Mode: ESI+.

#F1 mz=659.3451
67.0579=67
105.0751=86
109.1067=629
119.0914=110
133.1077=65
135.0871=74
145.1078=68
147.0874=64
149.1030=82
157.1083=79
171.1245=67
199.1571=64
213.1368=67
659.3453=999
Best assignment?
Small ions: 157.1083 C6H13N4O+, 145.1078 C5H13N4O+. Eluted at 1181 s.

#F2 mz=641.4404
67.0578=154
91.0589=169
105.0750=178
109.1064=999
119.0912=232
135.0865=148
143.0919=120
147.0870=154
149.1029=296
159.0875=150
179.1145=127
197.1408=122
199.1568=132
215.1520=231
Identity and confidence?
Unassigned. Eluted at 1184 s.

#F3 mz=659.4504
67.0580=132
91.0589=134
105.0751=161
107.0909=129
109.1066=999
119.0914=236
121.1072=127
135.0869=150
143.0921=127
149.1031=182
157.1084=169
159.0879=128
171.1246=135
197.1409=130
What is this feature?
Small ions: 157.1084 C6H13N4O+, 143.0921 C5H11N4O+. Eluted at 1187 s.

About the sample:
Organism or sample type: Pseudo-nitzschia multistriata
MS platform: Bruker Daltonics maXis series
Material: cell pellet endo-metabolites
Medium: artificial sea water
Dataset: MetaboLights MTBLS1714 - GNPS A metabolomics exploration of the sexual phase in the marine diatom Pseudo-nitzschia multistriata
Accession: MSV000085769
